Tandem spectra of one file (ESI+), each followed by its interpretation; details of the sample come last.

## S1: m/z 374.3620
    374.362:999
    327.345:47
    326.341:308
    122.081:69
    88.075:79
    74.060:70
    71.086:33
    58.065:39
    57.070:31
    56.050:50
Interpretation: [M+H]+ of C22H47NO3; a weak lead is N,N-bis(2-hydroxyethyl)octadecan-1-amine oxide, CCCCCCCCCCCCCCCCCC[N+]([O-])(CCO)CCO or something close to it. Class: Organonitrogen compounds. Estimated probability 0.60. Eluted at 441 s.
Candidates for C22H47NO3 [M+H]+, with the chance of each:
N,N-bis(2-hydroxyethyl)octadecan-1-amine oxide, CCCCCCCCCCCCCCCCCC[N+]([O-])(CCO)CCO: 60%
something else: 40%
Annotated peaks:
56.050: C3H6N+
57.070: C4H9+
58.065: C3H8N+
71.086: C5H11+
74.060: C3H8NO+
88.075: C4H10NO+
122.081: C4H12NO3+
326.341: C21H44NO+ (CH4O2 lost)
374.362: precursor

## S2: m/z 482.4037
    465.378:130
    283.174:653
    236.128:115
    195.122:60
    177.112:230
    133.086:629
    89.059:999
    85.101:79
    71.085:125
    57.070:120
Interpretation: C25H56NO7+; most likely C25H52O7 as [M+NH4]+. No structure assigned. Class: Organooxygen compounds. Estimated probability 0.89. Eluted at 455 s.
Candidates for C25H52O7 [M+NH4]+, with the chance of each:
CCCCCCCCCCCCCOCCOCCOCCOCCOCCOCCO: 28%
CCCCCCCCCCCC(C)OCCOCCOCCOCCOCCOCCO (in silico): 6%
something else: 66%
Annotated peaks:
57.070: C4H9+
71.085: C5H11+
85.101: C6H13+
195.122: C8H19O5+
283.174: C12H27O7+
465.378: C25H53O7+ (NH3 lost)

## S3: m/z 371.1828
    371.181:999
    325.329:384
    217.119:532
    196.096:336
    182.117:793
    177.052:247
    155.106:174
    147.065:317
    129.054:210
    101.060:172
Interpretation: Fragments with one fitting formula: 155.106 C9H15O2+, 147.065 C6H11O4+, 129.054 C6H9O3+, 101.060 C5H9O2+. Formula: undetermined. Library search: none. Eluted at 439 s.

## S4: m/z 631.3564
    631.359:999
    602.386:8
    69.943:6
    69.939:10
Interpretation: Composition C37H52NaO7+; not identified further. Another ion of the same compound would help confirm this. Eluted at 482 s.

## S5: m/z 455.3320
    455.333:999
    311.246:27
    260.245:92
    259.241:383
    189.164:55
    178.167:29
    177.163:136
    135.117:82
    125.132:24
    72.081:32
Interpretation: Fragments with one fitting formula: 135.117 C10H15+, 125.132 C9H17+, 72.081 C4H10N+. Formula: undetermined. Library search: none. Eluted at 489 s.

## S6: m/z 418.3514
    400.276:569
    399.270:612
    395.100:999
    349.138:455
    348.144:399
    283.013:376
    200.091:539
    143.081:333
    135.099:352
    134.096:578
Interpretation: Fragments with one fitting formula: 143.081 C6H11N2O2+, 134.096 C9H12N+. Formula: undetermined. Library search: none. Eluted at 420 s.

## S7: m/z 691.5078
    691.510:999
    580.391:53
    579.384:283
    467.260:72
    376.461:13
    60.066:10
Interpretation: Candidate ion formulas, none certain: C36H71N2O10+ 0.26. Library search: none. Eluted at 655 s.

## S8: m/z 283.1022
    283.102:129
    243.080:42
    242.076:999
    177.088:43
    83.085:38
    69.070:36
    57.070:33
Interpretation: Candidate ion formulas, none certain: C14H20ClN2S+ 0.47; C11H15N4O5+ 0.12. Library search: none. Eluted at 601 s.

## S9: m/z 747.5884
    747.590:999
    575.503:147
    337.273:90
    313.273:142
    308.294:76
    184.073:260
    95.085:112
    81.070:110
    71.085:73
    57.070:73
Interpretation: Fragments with one fitting formula: 95.085 C7H11+, 81.070 C6H9+, 71.085 C5H11+, 57.070 C4H9+. Formula: undetermined. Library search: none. Eluted at 519 s.

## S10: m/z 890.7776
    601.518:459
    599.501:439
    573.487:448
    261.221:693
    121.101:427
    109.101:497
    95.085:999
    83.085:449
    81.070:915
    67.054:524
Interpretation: Best ion formula, uncertain: C55H104NO7+. Eluted at 721 s.
Annotated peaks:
67.054: C5H7+
81.070: C6H9+
83.085: C6H11+
95.085: C7H11+
109.101: C8H13+
121.101: C9H13+
261.221: C18H29O+
573.487: C37H65O4+
601.518: C39H69O4+

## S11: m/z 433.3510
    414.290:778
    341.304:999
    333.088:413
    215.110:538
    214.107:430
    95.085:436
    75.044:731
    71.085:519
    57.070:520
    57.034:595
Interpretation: [M+H]+ of C24H48O6; a weak lead is 3-(2,3-Dihydroxypropoxy)-2-hydroxypropyl stearate, CCCCCCCCCCCCCCCCCC(=O)OCC(O)COCC(O)CO or something close to it. Class: Glycerolipids. Estimated probability 0.54. Eluted at 496 s.
Candidates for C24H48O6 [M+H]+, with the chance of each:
3-(2,3-Dihydroxypropoxy)-2-hydroxypropyl stearate, CCCCCCCCCCCCCCCCCC(=O)OCC(O)COCC(O)CO: 54%
[2-(2,3-dihydroxypropoxy)-3-hydroxypropyl] octadecanoate, CCCCCCCCCCCCCCCCCC(=O)OCC(CO)OCC(O)CO: 7%
CCCCCCCCCCCCCCCCCC(=O)OC(CO)COCC(O)CO: 6%
CC(C)CCCCCCCCCCCCCCC(=O)OCC(O)COCC(O)CO: 3%
something else: 30%
Annotated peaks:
57.034: C3H5O+
57.070: C4H9+
71.085: C5H11+
75.044: C3H7O2+
95.085: C7H11+
341.304: C21H41O3+ (C3H8O3 lost)

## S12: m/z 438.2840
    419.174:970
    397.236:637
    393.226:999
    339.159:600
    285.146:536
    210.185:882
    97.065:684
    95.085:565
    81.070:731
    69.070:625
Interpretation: Best ion formula, uncertain: C24H40NO6+. Estimated probability 0.83. Eluted at 357 s.
Annotated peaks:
69.070: C5H9+
81.070: C6H9+
95.085: C7H11+
97.065: C6H9O+
210.185: C13H24NO+
393.226: C22H33O6+ (C2H7N lost)

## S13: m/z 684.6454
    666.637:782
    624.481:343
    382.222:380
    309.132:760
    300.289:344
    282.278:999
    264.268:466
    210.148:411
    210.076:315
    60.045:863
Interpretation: Fragments with one fitting formula: 60.045 C2H6NO+. Formula: undetermined. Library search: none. Eluted at 591 s.

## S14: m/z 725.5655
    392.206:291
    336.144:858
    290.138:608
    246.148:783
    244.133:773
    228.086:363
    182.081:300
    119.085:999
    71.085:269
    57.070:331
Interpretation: Candidate ion formulas, none certain: C41H77N2O8+ 0.72. Under C41H77N2O8+: assigned ions: 392.206 C21H30NO6+, 336.144 C17H22NO6+, 290.138 C16H20NO4+, 246.148 C15H20NO2+, 244.133 C15H18NO2+, 228.086 C10H14NO5+, 182.081 C9H12NO3+, 119.085 C9H11+, 71.085 C5H11+, 57.070 C4H9+. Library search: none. Eluted at 609 s.

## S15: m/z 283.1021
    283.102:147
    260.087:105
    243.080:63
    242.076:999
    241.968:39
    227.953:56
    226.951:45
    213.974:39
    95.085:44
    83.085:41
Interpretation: Candidate ion formulas, none certain: C14H20ClN2S+ 0.12. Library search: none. Eluted at 409 s.

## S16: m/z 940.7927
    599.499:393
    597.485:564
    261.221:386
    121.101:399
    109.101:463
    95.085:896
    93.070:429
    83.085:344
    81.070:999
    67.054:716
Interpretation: Fragments with one fitting formula: 121.101 C9H13+, 109.101 C8H13+, 95.085 C7H11+, 93.070 C7H9+, 83.085 C6H11+, 81.070 C6H9+, 67.054 C5H7+. Formula: undetermined. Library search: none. Eluted at 606 s.

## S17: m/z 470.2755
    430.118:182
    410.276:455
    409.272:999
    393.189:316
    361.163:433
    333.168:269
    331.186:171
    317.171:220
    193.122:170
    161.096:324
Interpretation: Formula: undetermined. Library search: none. Eluted at 356 s.

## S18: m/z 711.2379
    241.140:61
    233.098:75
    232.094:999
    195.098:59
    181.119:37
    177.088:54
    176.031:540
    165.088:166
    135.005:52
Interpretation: Best ion formula, uncertain: C38H40NaO12+. Estimated probability 0.51. Eluted at 387 s.
Annotated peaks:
135.005: C5H4NaO3+
165.088: C8H14NaO2+
177.088: C9H14NaO2+
195.098: C9H16NaO3+
241.140: C11H22NaO4+

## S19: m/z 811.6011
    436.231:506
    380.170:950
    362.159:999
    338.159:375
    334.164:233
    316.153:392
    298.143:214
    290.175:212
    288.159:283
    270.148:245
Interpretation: Formula: undetermined. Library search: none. Eluted at 604 s.

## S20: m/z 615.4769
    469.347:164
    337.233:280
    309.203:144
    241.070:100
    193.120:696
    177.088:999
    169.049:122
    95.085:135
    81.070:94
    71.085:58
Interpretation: Fragments with one fitting formula: 169.049 C8H9O4+, 95.085 C7H11+, 81.070 C6H9+, 71.085 C5H11+. Formula: undetermined. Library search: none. Eluted at 606 s.

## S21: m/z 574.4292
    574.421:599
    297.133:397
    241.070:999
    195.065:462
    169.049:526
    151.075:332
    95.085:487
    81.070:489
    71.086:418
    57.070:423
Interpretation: Fragments with one fitting formula: 151.075 C9H11O2+, 95.085 C7H11+, 81.070 C6H9+, 71.086 C5H11+, 57.070 C4H9+. Formula: undetermined. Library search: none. Eluted at 564 s.

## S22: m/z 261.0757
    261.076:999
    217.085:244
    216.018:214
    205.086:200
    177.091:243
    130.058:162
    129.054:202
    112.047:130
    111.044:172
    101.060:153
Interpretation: Best ion formula, uncertain: C14H13O5+. Estimated probability 0.81. Eluted at 409 s.
Annotated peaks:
111.044: C6H7O2+
129.054: C6H9O3+
177.091: C11H13O2+ (C3O3 lost)
205.086: C12H13O3+ (C2O2 lost)
217.085: C13H13O3+ (CO2 lost)
261.076: precursor

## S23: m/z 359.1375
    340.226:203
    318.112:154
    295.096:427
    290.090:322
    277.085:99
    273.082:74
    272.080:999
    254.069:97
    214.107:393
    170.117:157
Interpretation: Fragments with one fitting formula: 170.117 C9H16NO2+. Formula: undetermined. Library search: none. Eluted at 432 s.

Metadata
MS platform: Q Exactive
Run type: standard
Extract: ethyl acetate
Method: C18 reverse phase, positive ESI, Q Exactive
Material: altertoxin II
Project: Chemical and Genetic Fungal Diversity
Accession: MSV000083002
